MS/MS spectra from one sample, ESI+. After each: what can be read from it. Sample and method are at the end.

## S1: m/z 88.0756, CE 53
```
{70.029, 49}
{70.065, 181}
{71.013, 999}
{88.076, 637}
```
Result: Composition C4H10NO+; not identified further. A better scan would help confirm this. The spectrum may be mixed. Eluted at 32.6 min.

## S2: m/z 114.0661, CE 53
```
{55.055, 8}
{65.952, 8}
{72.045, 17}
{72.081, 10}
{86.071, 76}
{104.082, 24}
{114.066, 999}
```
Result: Tentatively Creatinine, CN1CC(=O)NC1=N or a related isomer (C4H7N3O, [M+H]+). Class: Carboxylic acids and derivatives. Eluted at 32.5 min.
Ranked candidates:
  Creatinine, CN1CC(=O)NC1=N as [M+H]+: 0.26
  Creatine, CN(CC(=O)O)C(=N)N as [M+H-H2O]+: 0.07
  something else: 0.67

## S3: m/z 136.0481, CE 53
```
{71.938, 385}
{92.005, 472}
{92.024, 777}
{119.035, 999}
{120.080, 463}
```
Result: Composition C4H7N3NaO+; not identified further. Another ion of the same compound would help confirm this. The spectrum may be mixed. Eluted at 32.3 min.

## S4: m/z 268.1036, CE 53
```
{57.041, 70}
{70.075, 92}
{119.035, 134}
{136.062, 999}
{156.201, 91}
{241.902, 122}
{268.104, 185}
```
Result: Tentatively Adenosine, Nc1ncnc2c1ncn2C1OC(CO)C(O)C1O or a related isomer (C10H13N5O4, [M+H]+). Eluted at 32.6 min.
Ranked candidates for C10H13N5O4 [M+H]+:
  Adenosine, Nc1ncnc2c1ncn2C1OC(CO)C(O)C1O: 0.47
  something else: 0.53

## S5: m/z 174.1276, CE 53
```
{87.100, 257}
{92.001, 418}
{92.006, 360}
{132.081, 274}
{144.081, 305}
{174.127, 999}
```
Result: Composition C12H16N+; not identified further. A better scan would help confirm this. Eluted at 32.3 min.

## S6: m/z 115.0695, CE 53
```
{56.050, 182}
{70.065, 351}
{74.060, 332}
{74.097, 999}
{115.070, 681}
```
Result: Composition C4H8N3O+; not identified further. What was isolated is the M+1 isotope of that ion. Eluted at 32.4 min.

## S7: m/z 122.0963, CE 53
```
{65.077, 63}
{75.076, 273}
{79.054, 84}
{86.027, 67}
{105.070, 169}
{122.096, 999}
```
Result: Composition C8H12N+; not identified further. Eluted at 32.6 min.

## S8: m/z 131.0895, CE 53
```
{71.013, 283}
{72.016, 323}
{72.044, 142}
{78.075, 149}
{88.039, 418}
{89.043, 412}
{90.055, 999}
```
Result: Likely formula C6H11NO2 ([M+H]+, ion C6H12NO2+). What was isolated is the M+1 isotope of that ion. The spectrum may be mixed. Eluted at 32.6 min.

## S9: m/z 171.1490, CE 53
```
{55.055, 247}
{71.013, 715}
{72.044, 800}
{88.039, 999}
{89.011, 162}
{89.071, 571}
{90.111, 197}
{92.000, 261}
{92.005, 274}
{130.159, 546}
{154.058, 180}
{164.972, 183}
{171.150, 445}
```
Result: Composition C9H19N2O+; not identified further. A better scan would help confirm this. Much of the strong signal is not assigned to this ion. Eluted at 32.6 min.

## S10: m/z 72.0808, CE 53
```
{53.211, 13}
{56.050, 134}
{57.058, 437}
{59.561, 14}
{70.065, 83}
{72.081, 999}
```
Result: Composition C4H10N+; not identified further. Eluted at 32.6 min.

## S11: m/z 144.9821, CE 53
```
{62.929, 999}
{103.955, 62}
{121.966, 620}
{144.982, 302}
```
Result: Reads as inorganic or metal-containing ion. Eluted at 32.5 min.

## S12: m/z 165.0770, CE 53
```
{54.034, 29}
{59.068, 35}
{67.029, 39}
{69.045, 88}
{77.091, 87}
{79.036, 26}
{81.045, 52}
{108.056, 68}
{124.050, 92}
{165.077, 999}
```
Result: Tentative composition C7H9N4O+. Class: Imidazopyrimidines. Eluted at 32.5 min.

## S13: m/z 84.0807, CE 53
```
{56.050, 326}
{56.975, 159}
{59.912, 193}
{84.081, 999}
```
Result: Likely formula C5H9N ([M+H]+, ion C5H10N+). The spectrum may be mixed. Eluted at 32.4 min.

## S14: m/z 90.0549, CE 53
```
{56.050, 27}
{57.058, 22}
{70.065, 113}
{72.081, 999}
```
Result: Composition C3H8NO2+; not identified further. Much of the strong signal is not assigned to this ion. The spectrum may be mixed. Eluted at 32.6 min.

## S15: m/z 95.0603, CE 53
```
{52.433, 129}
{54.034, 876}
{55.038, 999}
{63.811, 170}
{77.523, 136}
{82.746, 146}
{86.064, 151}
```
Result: Tentative composition C5H7N2+. Much of the strong signal is not assigned to this ion. Eluted at 32.4 min.

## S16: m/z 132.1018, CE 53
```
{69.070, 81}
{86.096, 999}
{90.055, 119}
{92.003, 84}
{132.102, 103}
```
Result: Tentatively Leucine, CC(C)CC(N)C(=O)O or a related isomer (C6H13NO2, [M+H]+). Class: Carboxylic acids and derivatives. Eluted at 32.5 min.
Ranked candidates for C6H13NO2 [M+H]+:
  Leucine, CC(C)CC(N)C(=O)O: 0.39
  Isoleucine, CCC(C)C(N)C(=O)O: 0.10
  something else: 0.51

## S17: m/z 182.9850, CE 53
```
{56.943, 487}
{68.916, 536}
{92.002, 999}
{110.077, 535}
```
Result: Reads as inorganic or metal-containing ion. A better scan would help confirm this. Eluted at 32.5 min.

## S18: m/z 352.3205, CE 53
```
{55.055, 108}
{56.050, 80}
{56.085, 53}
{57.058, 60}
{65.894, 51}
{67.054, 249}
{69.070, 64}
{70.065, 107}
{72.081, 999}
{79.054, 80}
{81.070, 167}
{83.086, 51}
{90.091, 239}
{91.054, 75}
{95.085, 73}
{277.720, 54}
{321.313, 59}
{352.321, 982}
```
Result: Tentatively 2-(dimethylamino)ethyl (9Z,12Z)-octadeca-9,12-dienoate, CCCCCC=CCC=CCCCCCCCC(=O)OCCN(C)C or a related isomer (C22H41NO2, [M+H]+). Class: Fatty Acyls. Eluted at 32.4 min.
Ranked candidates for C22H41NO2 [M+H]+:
  2-(dimethylamino)ethyl (9Z,12Z)-octadeca-9,12-dienoate, CCCCCC=CCC=CCCCCCCCC(=O)OCCN(C)C: 0.55
  N-(1-hydroxybutan-2-yl)octadeca-9,12-dienamide, CCCCCC=CCC=CCCCCCCCC(=O)NC(CC)CO: 0.05
  something else: 0.40

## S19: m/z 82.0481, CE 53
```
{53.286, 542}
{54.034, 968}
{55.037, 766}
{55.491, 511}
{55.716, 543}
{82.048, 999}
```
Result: Composition C4H5N2+; not identified further. What was isolated is the M+1 isotope of that ion. Eluted at 32.3 min.

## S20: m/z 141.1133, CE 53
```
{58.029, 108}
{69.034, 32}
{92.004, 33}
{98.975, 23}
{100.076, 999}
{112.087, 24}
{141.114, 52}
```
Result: Tentative composition C6H13N4+. A better scan would help confirm this. Eluted at 32.4 min.

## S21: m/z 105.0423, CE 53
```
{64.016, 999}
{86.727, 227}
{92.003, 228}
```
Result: Tentative composition C4H6N2Na+. A better scan would help confirm this. Eluted at 32.4 min.

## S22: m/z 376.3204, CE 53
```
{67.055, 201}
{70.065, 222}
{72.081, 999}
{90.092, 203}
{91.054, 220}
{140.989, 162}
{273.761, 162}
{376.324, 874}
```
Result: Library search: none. Formula: undetermined. By mass alone: 91.054 C7H7+, 90.092 C4H12NO+, 72.081 C4H10N+, 70.065 C4H8N+. Eluted at 32.3 min.

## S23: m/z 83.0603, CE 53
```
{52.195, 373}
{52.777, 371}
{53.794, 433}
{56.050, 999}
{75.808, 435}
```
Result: Composition C4H7N2+; not identified further. A better scan would help confirm this. Much of the strong signal is not assigned to this ion. Eluted at 32.5 min.

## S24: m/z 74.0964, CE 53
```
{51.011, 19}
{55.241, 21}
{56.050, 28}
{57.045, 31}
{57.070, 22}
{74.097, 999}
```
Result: Composition C4H12N+; not identified further. Eluted at 32.4 min.

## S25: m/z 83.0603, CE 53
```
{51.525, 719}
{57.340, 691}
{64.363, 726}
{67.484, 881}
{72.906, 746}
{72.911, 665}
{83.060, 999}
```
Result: Tentative composition C4H7N2+. A better scan would help confirm this. Much of the strong signal is not assigned to this ion. Eluted at 32.5 min.

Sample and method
Species: Mus musculus
Mass spectrometer: Thermo Q Exactive Orbitrap
Treatment: vehicle (saline)
Time: 4 h after injection
Material: duodenum intestinal content
Sample: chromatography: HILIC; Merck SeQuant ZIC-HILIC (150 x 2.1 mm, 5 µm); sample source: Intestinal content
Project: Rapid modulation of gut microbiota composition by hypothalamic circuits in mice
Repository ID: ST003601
